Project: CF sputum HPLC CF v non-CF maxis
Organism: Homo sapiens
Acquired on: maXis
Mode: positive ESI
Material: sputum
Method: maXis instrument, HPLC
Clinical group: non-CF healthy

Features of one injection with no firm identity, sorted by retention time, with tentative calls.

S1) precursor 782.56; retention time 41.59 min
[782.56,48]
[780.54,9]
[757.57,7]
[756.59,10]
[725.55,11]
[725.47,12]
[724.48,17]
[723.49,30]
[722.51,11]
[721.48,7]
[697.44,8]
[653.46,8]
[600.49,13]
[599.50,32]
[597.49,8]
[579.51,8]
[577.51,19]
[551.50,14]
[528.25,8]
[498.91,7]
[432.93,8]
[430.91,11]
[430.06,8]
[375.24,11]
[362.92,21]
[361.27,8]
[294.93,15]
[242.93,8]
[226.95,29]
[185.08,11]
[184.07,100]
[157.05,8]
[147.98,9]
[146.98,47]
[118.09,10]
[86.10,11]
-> Composition C42H82NNaO8P+; not identified further. Likely class: Glycerophospholipids. This scan alone may not settle the call.

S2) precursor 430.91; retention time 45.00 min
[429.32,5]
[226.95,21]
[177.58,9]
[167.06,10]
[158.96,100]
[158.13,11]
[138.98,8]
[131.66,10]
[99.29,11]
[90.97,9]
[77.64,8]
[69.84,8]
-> Reads as inorganic or metal-containing ion. This scan alone may not settle the call.

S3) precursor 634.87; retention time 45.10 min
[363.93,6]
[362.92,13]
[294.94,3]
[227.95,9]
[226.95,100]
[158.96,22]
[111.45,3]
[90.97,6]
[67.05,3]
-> Reads as inorganic or metal-containing ion. This scan alone may not settle the call.

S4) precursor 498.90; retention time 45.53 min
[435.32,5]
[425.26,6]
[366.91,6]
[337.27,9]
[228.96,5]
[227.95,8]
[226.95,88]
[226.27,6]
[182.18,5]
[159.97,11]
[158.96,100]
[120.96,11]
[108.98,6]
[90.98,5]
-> Reads as inorganic or metal-containing ion. This scan alone may not settle the call.

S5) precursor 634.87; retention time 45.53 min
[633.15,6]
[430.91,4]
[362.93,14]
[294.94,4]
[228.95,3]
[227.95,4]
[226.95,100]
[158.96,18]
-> Reads as inorganic or metal-containing ion. This scan alone may not settle the call.

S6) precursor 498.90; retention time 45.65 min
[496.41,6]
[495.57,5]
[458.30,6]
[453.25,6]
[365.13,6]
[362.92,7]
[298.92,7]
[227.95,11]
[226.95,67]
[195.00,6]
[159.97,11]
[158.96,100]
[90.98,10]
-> Reads as inorganic or metal-containing ion. This scan alone may not settle the call.

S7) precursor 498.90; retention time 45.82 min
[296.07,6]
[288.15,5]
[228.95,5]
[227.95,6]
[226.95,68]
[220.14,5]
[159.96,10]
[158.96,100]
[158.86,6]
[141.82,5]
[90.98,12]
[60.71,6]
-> Reads as inorganic or metal-containing ion. This scan alone may not settle the call.

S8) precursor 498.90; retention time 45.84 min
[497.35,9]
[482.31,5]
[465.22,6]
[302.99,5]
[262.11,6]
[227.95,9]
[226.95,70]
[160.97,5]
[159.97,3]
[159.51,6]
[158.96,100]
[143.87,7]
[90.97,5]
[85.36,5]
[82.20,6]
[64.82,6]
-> Reads as inorganic or metal-containing ion. This scan alone may not settle the call.

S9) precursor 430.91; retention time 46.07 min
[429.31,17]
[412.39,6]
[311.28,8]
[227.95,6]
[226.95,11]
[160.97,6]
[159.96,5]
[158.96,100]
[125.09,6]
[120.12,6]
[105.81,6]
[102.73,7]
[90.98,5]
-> Reads as inorganic or metal-containing ion. This scan alone may not settle the call.

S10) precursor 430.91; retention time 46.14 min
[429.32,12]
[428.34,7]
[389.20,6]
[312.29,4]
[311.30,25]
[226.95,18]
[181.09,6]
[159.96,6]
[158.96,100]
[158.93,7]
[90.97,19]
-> Reads as inorganic or metal-containing ion. This scan alone may not settle the call.

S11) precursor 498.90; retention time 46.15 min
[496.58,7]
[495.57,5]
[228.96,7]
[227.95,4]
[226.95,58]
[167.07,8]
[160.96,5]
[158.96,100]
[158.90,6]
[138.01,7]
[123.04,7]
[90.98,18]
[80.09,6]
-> Reads as inorganic or metal-containing ion. This scan alone may not settle the call.

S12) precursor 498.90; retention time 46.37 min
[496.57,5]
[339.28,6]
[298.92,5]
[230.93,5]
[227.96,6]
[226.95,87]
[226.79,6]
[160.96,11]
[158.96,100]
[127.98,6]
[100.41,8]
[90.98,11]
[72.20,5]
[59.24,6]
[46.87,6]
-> Reads as inorganic or metal-containing ion. This scan alone may not settle the call.

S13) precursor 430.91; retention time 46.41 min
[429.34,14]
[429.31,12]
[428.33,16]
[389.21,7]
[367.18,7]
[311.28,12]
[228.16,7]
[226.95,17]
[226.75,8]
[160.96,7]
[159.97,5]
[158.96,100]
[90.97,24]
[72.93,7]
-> Reads as inorganic or metal-containing ion. This scan alone may not settle the call.

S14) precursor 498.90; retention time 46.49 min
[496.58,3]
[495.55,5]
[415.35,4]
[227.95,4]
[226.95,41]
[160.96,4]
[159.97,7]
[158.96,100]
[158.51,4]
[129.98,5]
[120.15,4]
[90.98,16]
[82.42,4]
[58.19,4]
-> Reads as inorganic or metal-containing ion. This scan alone may not settle the call.

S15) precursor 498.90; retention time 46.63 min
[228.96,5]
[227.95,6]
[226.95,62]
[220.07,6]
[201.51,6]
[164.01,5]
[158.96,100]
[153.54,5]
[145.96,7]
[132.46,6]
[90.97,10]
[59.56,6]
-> Reads as inorganic or metal-containing ion. This scan alone may not settle the call.

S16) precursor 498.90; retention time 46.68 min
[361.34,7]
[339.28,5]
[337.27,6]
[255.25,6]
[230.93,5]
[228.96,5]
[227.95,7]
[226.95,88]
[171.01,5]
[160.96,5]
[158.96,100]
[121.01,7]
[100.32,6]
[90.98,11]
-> Reads as inorganic or metal-containing ion. This scan alone may not settle the call.
